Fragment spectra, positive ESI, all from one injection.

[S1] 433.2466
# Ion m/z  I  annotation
165.982  6
179.003  13
180.001  8
194.997  9
207.113  5
228.008  8
228.119  100  C9H19NNaO4+
229.128  6
325.213  5
416.332  4
430.368  4
431.256  4
431.392  6
431.434  4
Result: [2M+Na]+ of C9H19NO4; a weak lead is Dexpanthenol, CC(C)(CO)C(O)C(=O)NCCCO or something close to it. Another ion of the same compound would help confirm this. Estimated probability 0.61. tR 8.7 min.

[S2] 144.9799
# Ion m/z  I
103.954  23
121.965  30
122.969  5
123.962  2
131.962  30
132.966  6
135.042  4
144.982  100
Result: Likely iron adduct ion: FeC3H7NO2+. Estimated probability 0.95. tR 8.7 min.

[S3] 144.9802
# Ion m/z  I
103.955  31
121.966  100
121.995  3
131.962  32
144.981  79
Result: Likely inorganic or metal-containing ion. Estimated probability 0.80. tR 8.8 min.

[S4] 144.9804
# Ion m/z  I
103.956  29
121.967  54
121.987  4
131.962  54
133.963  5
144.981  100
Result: Likely inorganic or metal-containing ion. Estimated probability 0.80. tR 8.8 min.

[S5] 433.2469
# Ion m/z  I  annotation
101.061  6  C5H9O2+
179.001  5
228.119  100  C9H19NNaO4+
229.118  22
230.136  5
259.878  3
265.073  4
288.216  5  C15H30NO4+
315.120  8
348.954  6
361.278  7
365.197  7
367.164  3
418.066  8
Result: Best ion formula, uncertain: C18H38N2NaO8+. Another ion of the same compound would help confirm this. Estimated probability 0.50. tR 8.8 min.

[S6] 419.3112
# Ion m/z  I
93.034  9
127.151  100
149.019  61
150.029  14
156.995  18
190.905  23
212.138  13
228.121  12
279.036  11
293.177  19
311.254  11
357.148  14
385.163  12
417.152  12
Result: Composition C26H43O4+; not identified further. This scan alone may not settle the call. Much of the strong signal is not assigned to this ion. tR 8.8 min.

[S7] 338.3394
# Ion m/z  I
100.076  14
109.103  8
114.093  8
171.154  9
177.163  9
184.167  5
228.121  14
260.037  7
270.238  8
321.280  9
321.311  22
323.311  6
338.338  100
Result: Best ion formula, uncertain: C22H44NO+. This scan alone may not settle the call. tR 8.9 min.

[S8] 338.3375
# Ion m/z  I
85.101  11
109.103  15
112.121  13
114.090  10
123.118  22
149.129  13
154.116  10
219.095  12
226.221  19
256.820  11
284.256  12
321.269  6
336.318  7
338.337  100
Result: Best ion formula, uncertain: C22H44NO+. This scan alone may not settle the call. tR 8.9 min.

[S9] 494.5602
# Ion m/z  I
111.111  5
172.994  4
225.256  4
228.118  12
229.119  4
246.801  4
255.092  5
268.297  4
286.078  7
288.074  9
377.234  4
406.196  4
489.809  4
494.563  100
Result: Best ion formula, uncertain: C34H72N+. This scan alone may not settle the call. tR 8.9 min.

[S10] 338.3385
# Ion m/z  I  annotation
93.071  9  C7H9+
95.084  16  C7H11+
123.108  2
135.122  13
137.121  14
150.132  11
223.977  11
233.238  17
296.329  11  C20H42N+
303.306  12  C22H39+
321.317  13  C22H41O+
338.343  100  C22H44NO+ precursor
Result: C22H44NO+; most likely C22H43NO as [M+H]+. No structure assigned. This scan alone may not settle the call. Estimated probability 0.80. tR 9.0 min.

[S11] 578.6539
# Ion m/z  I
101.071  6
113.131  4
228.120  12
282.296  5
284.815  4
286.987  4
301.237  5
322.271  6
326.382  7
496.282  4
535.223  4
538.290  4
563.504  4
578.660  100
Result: Fragments with one fitting formula: 113.131 C8H17+, 101.071 C4H9N2O+. No confident formula. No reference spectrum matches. tR 9.0 min.

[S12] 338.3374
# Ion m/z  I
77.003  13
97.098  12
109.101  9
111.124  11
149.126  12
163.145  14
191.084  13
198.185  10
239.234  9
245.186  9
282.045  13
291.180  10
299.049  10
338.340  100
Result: Best ion formula, uncertain: C22H44NO+. This scan alone may not settle the call. tR 9.0 min.

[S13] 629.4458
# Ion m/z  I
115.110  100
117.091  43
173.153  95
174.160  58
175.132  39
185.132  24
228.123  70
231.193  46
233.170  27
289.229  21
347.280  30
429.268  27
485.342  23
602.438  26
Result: Mass differences fit HCN to 602.438. Fragments with one fitting formula: 174.160 C8H20N3O+. No confident formula. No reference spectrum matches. tR 9.1 min.

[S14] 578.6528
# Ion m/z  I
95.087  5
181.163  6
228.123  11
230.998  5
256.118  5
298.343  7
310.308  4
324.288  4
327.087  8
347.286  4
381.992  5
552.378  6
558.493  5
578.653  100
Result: Best ion formula, uncertain: C40H84N+. This scan alone may not settle the call. tR 9.3 min.

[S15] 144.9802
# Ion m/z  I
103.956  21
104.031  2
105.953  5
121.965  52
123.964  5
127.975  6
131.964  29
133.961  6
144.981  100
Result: Likely iron adduct ion: FeC3H7NO2+. This scan alone may not settle the call. Estimated probability 0.90. tR 9.3 min.

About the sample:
Organism: Homo sapiens
Mass spectrometer: maXis
Study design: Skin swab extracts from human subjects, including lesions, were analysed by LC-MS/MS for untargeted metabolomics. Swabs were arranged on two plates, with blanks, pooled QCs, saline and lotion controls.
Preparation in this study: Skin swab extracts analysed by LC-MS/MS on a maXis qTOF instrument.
Material: skin swab extract
Title: skin swabs
